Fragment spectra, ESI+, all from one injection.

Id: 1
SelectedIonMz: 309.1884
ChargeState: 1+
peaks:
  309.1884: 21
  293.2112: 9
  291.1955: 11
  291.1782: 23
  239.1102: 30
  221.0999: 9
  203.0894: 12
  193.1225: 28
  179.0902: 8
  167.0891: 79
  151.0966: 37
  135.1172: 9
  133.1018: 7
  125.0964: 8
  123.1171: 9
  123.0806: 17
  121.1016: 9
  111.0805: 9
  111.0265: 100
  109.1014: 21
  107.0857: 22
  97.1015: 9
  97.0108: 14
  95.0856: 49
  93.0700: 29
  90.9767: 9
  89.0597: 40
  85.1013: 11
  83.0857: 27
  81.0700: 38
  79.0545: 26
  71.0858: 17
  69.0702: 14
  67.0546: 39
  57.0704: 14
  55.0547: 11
Ion formula probably C18H29O2S+. RT 325 s.
Peak formulas, by exact mass: 309.1884 C18H29O2S+ precursor | 291.1782 C18H27OS+ loss of H2O | 239.1102 C13H19O2S+ loss of C5H10 | 221.0999 C13H17OS+ loss of C5H12O | 193.1225 C12H17O2+ loss of C6H12S | 167.0891 C10H15S+ loss of C8H14O2 | 135.1172 C10H15+ loss of C8H14O2S | 133.1018 C10H13+ loss of C8H16O2S | 125.0964 C8H13O+ loss of C10H16OS | 123.1171 C9H15+ loss of C9H14O2S | 123.0806 C8H11O+ loss of C10H18OS | 121.1016 C9H13+ loss of C9H16O2S | 111.0805 C7H11O+ loss of C11H18OS | 111.0265 C6H7S+ loss of C12H22O2 | 109.1014 C8H13+ | 107.0857 C8H11+ | 97.1015 C7H13+ | 97.0108 C5H5S+ | 95.0856 C7H11+ | 93.0700 C7H9+ | 85.1013 C6H13+ | 83.0857 C6H11+ | 81.0700 C6H9+ | 79.0545 C6H7+ | 71.0858 C5H11+ | 69.0702 C5H9+ | 67.0546 C5H7+ | 57.0704 C4H9+ | 55.0547 C4H7+

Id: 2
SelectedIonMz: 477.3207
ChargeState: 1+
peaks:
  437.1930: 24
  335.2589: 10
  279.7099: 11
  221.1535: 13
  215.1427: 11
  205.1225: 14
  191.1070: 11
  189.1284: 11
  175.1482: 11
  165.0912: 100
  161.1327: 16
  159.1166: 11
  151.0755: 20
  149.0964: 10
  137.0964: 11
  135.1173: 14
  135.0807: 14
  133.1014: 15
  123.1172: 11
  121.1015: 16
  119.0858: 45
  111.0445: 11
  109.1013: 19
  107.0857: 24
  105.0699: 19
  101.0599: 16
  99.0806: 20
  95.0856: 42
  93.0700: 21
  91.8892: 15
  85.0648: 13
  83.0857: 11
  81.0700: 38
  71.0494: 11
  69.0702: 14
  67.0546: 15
Ranked ion formulas (unconfirmed): C28H45O6+ 0.66. Under C28H45O6+: assigned ions: 335.2589 C21H35O3+, 221.1535 C14H21O2+, 215.1427 C15H19O+, 205.1225 C13H17O2+, 191.1070 C12H15O2+, 189.1284 C13H17O+, 175.1482 C13H19+, 165.0912 C10H13O2+, 161.1327 C12H17+, 159.1166 C12H15+, 151.0755 C9H11O2+, 149.0964 C10H13O+, 137.0964 C9H13O+, 135.1173 C10H15+, 135.0807 C9H11O+, 133.1014 C10H13+, 123.1172 C9H15+, 121.1015 C9H13+, 119.0858 C9H11+, 111.0445 C6H7O2+, 109.1013 C8H13+, 107.0857 C8H11+, 105.0699 C8H9+, 101.0599 C5H9O2+, 99.0806 C6H11O+, 95.0856 C7H11+, 93.0700 C7H9+, 85.0648 C5H9O+, 83.0857 C6H11+, 81.0700 C6H9+, 71.0494 C4H7O+, 69.0702 C5H9+, 67.0546 C5H7+. RT 289 s.

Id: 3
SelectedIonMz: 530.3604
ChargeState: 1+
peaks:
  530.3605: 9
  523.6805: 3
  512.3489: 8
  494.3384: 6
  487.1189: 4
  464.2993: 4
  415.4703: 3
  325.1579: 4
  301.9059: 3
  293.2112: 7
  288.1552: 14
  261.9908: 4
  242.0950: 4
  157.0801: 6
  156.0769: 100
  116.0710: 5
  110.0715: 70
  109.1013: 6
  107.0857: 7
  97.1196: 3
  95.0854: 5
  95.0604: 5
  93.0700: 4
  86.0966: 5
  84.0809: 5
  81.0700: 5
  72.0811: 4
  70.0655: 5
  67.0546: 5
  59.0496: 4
[M+H]+ of C30H47N3O5; probably His-CDCA, CC(CCC(=O)NC(Cc1cnc[nH]1)C(=O)O)C1CCC2C3C(O)CC4CC(O)CCC4(C)C3CCC12C or a near isomer. RT 228 s.
Peak formulas, by exact mass: 530.3605 C30H48N3O5+ precursor | 512.3489 C30H46N3O4+ loss of H2O | 494.3384 C30H44N3O3+ loss of 2 H2O | 293.2112 C18H29O3+ | 288.1552 C12H22N3O5+ | 156.0769 C6H10N3O2+ | 116.0710 C5H10NO2+ | 110.0715 C5H8N3+ | 109.1013 C8H13+ | 107.0857 C8H11+ | 95.0854 C7H11+ | 95.0604 C5H7N2+ | 86.0966 C5H12N+ | 84.0809 C5H10N+ | 81.0700 C6H9+ | 72.0811 C4H10N+ | 70.0655 C4H8N+ | 67.0546 C5H7+ | 59.0496 C3H7O+

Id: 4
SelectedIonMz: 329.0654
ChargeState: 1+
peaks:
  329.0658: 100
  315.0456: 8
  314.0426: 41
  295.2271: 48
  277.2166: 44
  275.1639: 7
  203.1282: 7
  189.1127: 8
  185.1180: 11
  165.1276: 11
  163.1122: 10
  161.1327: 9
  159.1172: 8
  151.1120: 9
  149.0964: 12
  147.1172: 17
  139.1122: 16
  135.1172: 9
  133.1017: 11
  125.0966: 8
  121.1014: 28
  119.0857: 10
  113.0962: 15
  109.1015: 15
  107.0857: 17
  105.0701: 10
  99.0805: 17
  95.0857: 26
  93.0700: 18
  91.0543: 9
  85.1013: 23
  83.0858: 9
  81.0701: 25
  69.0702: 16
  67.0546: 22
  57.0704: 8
Ion formula probably C17H13O7+. A better scan would help confirm this. RT 266 s.

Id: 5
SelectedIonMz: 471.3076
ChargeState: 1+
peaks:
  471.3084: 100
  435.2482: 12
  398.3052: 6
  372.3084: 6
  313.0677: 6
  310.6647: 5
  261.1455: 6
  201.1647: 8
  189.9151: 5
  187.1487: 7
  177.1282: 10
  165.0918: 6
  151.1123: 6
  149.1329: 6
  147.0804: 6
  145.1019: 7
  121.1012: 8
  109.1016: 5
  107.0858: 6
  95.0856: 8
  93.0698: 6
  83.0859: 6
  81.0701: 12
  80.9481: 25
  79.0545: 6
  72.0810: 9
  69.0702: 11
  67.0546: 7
Ion formula probably C27H44NaO5+. Another ion of the same compound would help confirm this. RT 283 s.
Peak formulas, by exact mass: 471.3084 C27H44NaO5+ precursor | 201.1647 C15H21+ | 187.1487 C14H19+ | 177.1282 C12H17O+ | 165.0918 C10H13O2+ | 151.1123 C10H15O+ | 149.1329 C11H17+ | 147.0804 C10H11O+ | 145.1019 C11H13+ | 121.1012 C9H13+ | 109.1016 C8H13+ | 107.0858 C8H11+ | 95.0856 C7H11+ | 93.0698 C7H9+ | 83.0859 C6H11+ | 81.0701 C6H9+ | 79.0545 C6H7+ | 69.0702 C5H9+ | 67.0546 C5H7+

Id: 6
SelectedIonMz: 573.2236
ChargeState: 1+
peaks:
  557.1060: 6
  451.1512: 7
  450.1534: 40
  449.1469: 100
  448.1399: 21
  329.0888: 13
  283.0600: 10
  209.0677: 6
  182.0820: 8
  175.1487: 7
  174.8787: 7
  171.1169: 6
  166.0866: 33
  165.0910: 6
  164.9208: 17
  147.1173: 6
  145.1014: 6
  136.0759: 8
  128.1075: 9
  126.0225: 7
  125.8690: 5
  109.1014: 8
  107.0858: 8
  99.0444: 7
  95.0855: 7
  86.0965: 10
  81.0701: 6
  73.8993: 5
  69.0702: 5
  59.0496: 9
Fragments with one fitting formula: 171.1169 C13H15+, 166.0866 C9H12NO2+, 147.1173 C11H15+, 145.1014 C11H13+, 136.0759 C8H10NO+, 128.1075 C7H14NO+, 109.1014 C8H13+, 107.0858 C8H11+, 99.0444 C5H7O2+, 95.0855 C7H11+, 86.0965 C5H12N+, 81.0701 C6H9+, 69.0702 C5H9+, 59.0496 C3H7O+. RT 248 s.

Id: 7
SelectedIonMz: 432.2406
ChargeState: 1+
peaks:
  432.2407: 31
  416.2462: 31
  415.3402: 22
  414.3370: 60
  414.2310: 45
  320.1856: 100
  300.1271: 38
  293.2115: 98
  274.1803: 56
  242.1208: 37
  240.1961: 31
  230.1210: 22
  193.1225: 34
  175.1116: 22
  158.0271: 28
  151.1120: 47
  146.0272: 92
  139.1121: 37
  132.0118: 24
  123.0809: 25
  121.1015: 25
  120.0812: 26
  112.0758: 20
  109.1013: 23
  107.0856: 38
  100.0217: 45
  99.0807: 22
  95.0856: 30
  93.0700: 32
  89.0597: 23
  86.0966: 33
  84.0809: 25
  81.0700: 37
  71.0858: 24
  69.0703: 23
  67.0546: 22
Ion formula probably C21H38NO6S+. A better scan would help confirm this. RT 220 s.
Peak formulas, by exact mass: 432.2407 C21H38NO6S+ precursor | 414.2310 C21H36NO5S+ loss of H2O | 320.1856 C18H26NO4+ loss of C3H12O2S | 300.1271 C14H22NO4S+ loss of C7H16O2 | 293.2115 C18H29O3+ loss of C3H9NO3S | 242.1208 C12H20NO2S+ loss of C9H18O4 | 240.1961 C14H26NO2+ loss of C7H12O4S | 230.1210 C11H20NO2S+ | 193.1225 C12H17O2+ | 175.1116 C12H15O+ | 158.0271 C6H8NO2S+ | 151.1120 C10H15O+ | 146.0272 C5H8NO2S+ | 139.1121 C9H15O+ | 132.0118 C4H6NO2S+ | 123.0809 C8H11O+ | 121.1015 C9H13+ | 120.0812 C8H10N+ | 112.0758 C6H10NO+ | 109.1013 C8H13+ | 107.0856 C8H11+ | 100.0217 C4H6NS+ | 99.0807 C6H11O+ | 95.0856 C7H11+ | 93.0700 C7H9+ | 86.0966 C5H12N+ | 84.0809 C5H10N+ | 81.0700 C6H9+ | 71.0858 C5H11+ | 69.0703 C5H9+ | 67.0546 C5H7+

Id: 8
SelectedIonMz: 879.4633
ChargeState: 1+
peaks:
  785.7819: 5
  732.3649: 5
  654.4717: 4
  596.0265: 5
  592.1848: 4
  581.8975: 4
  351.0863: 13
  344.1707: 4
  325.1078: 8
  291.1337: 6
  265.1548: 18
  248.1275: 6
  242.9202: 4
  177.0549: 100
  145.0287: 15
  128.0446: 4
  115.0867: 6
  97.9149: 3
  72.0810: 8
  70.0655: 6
Fragments with one fitting formula: 115.0867 C5H11N2O+, 72.0810 C4H10N+, 70.0655 C4H8N+. RT 231 s.

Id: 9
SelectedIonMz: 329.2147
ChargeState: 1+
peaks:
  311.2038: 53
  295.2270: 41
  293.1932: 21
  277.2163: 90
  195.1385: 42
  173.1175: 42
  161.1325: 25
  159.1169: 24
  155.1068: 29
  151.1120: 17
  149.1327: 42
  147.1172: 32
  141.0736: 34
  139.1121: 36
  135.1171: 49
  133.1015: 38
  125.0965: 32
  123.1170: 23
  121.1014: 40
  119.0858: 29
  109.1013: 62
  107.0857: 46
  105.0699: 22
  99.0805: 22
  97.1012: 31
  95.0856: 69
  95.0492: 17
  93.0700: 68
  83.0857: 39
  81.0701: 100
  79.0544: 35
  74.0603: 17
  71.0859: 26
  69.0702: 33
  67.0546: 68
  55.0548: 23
Neutral losses: H2O to 311.2038, H2S to 295.2270, 2 H2O to 293.1932. Fragments with one fitting formula: 173.1175 C9H17O3+, 155.1068 C9H15O2+, 151.1120 C10H15O+, 149.1327 C11H17+, 139.1121 C9H15O+, 135.1171 C10H15+, 125.0965 C8H13O+, 123.1170 C9H15+, 121.1014 C9H13+, 119.0858 C9H11+, 109.1013 C8H13+, 107.0857 C8H11+, 105.0699 C8H9+, 99.0805 C6H11O+, 97.1012 C7H13+, 95.0856 C7H11+, 95.0492 C6H7O+, 93.0700 C7H9+, 83.0857 C6H11+, 81.0701 C6H9+, 79.0544 C6H7+, 74.0603 C3H8NO+, 71.0859 C5H11+, 69.0702 C5H9+, 67.0546 C5H7+, 55.0548 C4H7+. RT 294 s.

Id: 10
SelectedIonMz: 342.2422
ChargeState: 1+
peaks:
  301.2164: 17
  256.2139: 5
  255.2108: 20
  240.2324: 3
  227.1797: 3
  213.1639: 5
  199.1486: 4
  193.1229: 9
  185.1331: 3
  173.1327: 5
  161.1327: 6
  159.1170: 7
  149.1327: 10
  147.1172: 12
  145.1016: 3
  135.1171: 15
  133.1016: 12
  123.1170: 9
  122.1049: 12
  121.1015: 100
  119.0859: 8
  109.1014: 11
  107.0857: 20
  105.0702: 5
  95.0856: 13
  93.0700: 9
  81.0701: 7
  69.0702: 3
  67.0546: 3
Ranked ion formulas (unconfirmed): C22H32NO2+ 0.52. Under C22H32NO2+: fragments: 301.2164 C20H29O2+, 255.2108 C19H27+, 213.1639 C16H21+, 199.1486 C15H19+, 193.1229 C12H17O2+, 173.1327 C13H17+, 161.1327 C12H17+, 159.1170 C12H15+, 149.1327 C11H17+, 147.1172 C11H15+, 135.1171 C10H15+, 133.1016 C10H13+, 123.1170 C9H15+, 121.1015 C9H13+, 119.0859 C9H11+, 109.1014 C8H13+, 107.0857 C8H11+, 105.0702 C8H9+, 95.0856 C7H11+, 93.0700 C7H9+, 81.0701 C6H9+. RT 296 s.

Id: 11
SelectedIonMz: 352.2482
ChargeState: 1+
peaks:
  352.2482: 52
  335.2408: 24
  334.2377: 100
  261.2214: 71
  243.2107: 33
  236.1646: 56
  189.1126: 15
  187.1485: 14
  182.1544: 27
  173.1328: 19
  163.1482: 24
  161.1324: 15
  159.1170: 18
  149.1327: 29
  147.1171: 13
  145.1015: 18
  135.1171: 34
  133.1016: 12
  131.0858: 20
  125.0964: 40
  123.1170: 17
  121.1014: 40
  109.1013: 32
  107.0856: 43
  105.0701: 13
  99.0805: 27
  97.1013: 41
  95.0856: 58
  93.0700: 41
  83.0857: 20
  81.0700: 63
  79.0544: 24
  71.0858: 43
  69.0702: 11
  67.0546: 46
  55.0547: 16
Tentatively the lipid FA 18:3;O amide of glycine (C20H33NO4, [M+H]+). RT 303 s.
Peak formulas, by exact mass: 352.2482 C20H34NO4+ precursor | 334.2377 C20H32NO3+ loss of H2O | 261.2214 C18H29O+ loss of C2H5NO3 | 243.2107 C18H27+ loss of C2H7NO4 | 236.1646 C14H22NO2+ loss of C6H12O2 | 189.1126 C9H17O4+ loss of C11H17N | 187.1485 C14H19+ loss of C6H15NO4 | 182.1544 C11H20NO+ loss of C9H14O3 | 173.1328 C13H17+ loss of C7H17NO4 | 163.1482 C12H19+ loss of C8H15NO4 | 161.1324 C12H17+ loss of C8H17NO4 | 159.1170 C12H15+ loss of C8H19NO4 | 149.1327 C11H17+ | 147.1171 C11H15+ | 145.1015 C11H13+ | 135.1171 C10H15+ | 133.1016 C10H13+ | 131.0858 C10H11+ | 125.0964 C8H13O+ | 123.1170 C9H15+ | 121.1014 C9H13+ | 109.1013 C8H13+ | 107.0856 C8H11+ | 105.0701 C8H9+ | 99.0805 C6H11O+ | 97.1013 C7H13+ | 95.0856 C7H11+ | 93.0700 C7H9+ | 83.0857 C6H11+ | 81.0700 C6H9+ | 79.0544 C6H7+ | 71.0858 C5H11+ | 69.0702 C5H9+ | 67.0546 C5H7+ | 55.0547 C4H7+

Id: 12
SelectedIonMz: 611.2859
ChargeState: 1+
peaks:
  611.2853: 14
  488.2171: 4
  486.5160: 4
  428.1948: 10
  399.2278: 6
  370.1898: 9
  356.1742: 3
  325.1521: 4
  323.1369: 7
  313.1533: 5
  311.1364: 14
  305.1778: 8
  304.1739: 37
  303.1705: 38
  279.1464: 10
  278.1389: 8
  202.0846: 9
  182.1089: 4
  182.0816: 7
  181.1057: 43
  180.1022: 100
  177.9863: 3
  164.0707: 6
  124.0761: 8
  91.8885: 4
C33H40N4NaO6+; most likely C33H40N4O6 as [M+Na]+. No structure assigned. RT 224 s.
Peak formulas, by exact mass: 611.2853 C33H40N4NaO6+ precursor | 488.2171 C26H31N3NaO5+ loss of C7H9NO | 428.1948 C24H27N3NaO3+ loss of C9H13NO3 | 399.2278 C23H31N2O4+ | 370.1898 C22H25N3NaO+ | 323.1369 C17H20N2NaO3+ | 313.1533 C16H22N2NaO3+ | 304.1739 C12H27NNaO6+ | 303.1705 C17H23N2O3+ | 278.1389 C15H20NO4+ | 202.0846 C10H13NNaO2+ | 182.0816 C9H12NO3+ | 180.1022 C10H14NO2+ | 164.0707 C9H10NO2+ | 124.0761 C7H10NO+
Candidates for C33H40N4O6 [M+Na]+, with the chance of each: 23% C=CC1=C(C)C(Cc2[nH]c(Cc3[nH]c(CC4NC(=O)C(C)=C4C=C)c(C)c3CCC(=O)O)c(CCC(=O)O)c2C)NC1=O | 77% none of these

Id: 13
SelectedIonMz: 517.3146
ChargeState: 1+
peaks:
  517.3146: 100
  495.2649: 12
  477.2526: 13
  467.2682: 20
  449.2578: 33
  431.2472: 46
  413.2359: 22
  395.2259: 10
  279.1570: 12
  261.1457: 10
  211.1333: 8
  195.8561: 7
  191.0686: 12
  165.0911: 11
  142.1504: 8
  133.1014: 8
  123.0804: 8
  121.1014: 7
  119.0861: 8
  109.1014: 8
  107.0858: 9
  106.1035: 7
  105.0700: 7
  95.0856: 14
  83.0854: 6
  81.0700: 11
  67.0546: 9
Fragments with one fitting formula: 133.1014 C10H13+, 123.0804 C8H11O+, 121.1014 C9H13+, 119.0861 C9H11+, 109.1014 C8H13+, 107.0858 C8H11+, 105.0700 C8H9+, 95.0856 C7H11+, 83.0854 C6H11+, 81.0700 C6H9+, 67.0546 C5H7+. RT 277 s.

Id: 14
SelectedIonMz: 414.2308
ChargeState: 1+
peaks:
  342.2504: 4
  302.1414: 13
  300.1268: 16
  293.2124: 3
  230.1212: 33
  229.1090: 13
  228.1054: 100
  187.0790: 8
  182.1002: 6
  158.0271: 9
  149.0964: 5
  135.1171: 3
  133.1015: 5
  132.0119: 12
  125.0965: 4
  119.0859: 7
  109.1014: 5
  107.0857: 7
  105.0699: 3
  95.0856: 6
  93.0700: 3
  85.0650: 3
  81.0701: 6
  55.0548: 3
Ion formula probably C21H36NO5S+. Another ion of the same compound would help confirm this. RT 239 s.
Peak formulas, by exact mass: 300.1268 C14H22NO4S+ loss of C7H14O | 230.1212 C11H20NO2S+ loss of C10H16O3 | 228.1054 C11H18NO2S+ loss of C10H18O3 | 187.0790 C9H15O2S+ | 182.1002 C10H16NS+ | 158.0271 C6H8NO2S+ | 149.0964 C10H13O+ | 133.1015 C10H13+ | 132.0119 C4H6NO2S+ | 119.0859 C9H11+ | 109.1014 C8H13+ | 107.0857 C8H11+ | 95.0856 C7H11+ | 81.0701 C6H9+

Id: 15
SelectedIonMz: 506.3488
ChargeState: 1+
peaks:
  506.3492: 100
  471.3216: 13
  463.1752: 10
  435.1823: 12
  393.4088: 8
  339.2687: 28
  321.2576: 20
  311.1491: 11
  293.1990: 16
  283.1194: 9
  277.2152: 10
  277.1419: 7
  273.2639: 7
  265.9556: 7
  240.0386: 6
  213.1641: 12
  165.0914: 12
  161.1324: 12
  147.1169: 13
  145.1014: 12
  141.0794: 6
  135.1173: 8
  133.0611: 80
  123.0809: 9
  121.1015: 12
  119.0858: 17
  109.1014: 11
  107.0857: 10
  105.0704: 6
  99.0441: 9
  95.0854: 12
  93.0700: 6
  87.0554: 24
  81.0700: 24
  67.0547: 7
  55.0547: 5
Ion formula probably C29H48NO6+. RT 247 s.
Peak formulas, by exact mass: 506.3492 C29H48NO6+ precursor | 339.2687 C24H35O+ loss of C5H13NO5 | 311.1491 C16H23O6+ loss of C13H25N | 293.1990 C17H27NO3+• | 213.1641 C16H21+ | 165.0914 C10H13O2+ | 161.1324 C12H17+ | 147.1169 C11H15+ | 145.1014 C11H13+ | 135.1173 C10H15+ | 123.0809 C8H11O+ | 121.1015 C9H13+ | 119.0858 C9H11+ | 109.1014 C8H13+ | 107.0857 C8H11+ | 105.0704 C8H9+ | 99.0441 C5H7O2+ | 95.0854 C7H11+ | 93.0700 C7H9+ | 81.0700 C6H9+ | 67.0547 C5H7+ | 55.0547 C4H7+
Candidates, with the chance of each: 14% CC(=O)OC1CC2CC(C)(O)CCC2(C)C2CCC3(C)C(C(C)CCC(=O)NCC(=O)O)CCC3C12 as [M+H]+ | 6% CCC(=O)OC1CC2C(CCC3CC(O)CCC32C)C2CCC(C(C)CCC(=O)NCC(=O)O)C12C as [M+H]+ | 3% C=C(C)C(=O)OC1CCC2(C)C(CCC3C2CC(=O)OC2(C)C(C(C)CCC(=O)OC)CCC32)C1 as [M+NH4]+ | 77% none of these

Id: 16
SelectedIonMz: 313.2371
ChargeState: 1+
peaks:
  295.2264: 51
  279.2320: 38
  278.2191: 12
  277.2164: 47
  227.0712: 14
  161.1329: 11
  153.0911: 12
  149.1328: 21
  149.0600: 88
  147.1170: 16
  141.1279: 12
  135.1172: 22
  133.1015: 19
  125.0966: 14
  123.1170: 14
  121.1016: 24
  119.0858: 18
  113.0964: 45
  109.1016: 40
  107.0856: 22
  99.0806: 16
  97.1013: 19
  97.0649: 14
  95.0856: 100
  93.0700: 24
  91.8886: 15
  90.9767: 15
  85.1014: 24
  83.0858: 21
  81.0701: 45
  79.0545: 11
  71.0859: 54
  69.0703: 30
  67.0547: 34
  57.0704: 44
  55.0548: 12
Likely the lipid FA 18:2;O2 (C18H32O4, [M+H]+). RT 308 s.
Peak formulas, by exact mass: 295.2264 C18H31O3+ loss of H2O | 277.2164 C18H29O2+ loss of 2 H2O | 161.1329 C12H17+ loss of C6H16O4 | 153.0911 C9H13O2+ loss of C9H20O2 | 149.1328 C11H17+ loss of C7H16O4 | 149.0600 C9H9O2+ loss of C9H24O2 | 147.1170 C11H15+ loss of C7H18O4 | 141.1279 C9H17O+ loss of C9H16O3 | 135.1172 C10H15+ loss of C8H18O4 | 133.1015 C10H13+ loss of C8H20O4 | 125.0966 C8H13O+ loss of C10H20O3 | 123.1170 C9H15+ loss of C9H18O4 | 121.1016 C9H13+ loss of C9H20O4 | 119.0858 C9H11+ loss of C9H22O4 | 113.0964 C7H13O+ | 109.1016 C8H13+ | 107.0856 C8H11+ | 99.0806 C6H11O+ | 97.1013 C7H13+ | 97.0649 C6H9O+ | 95.0856 C7H11+ | 93.0700 C7H9+ | 85.1014 C6H13+ | 83.0858 C6H11+ | 81.0701 C6H9+ | 79.0545 C6H7+ | 71.0859 C5H11+ | 69.0703 C5H9+ | 67.0547 C5H7+ | 57.0704 C4H9+ | 55.0548 C4H7+

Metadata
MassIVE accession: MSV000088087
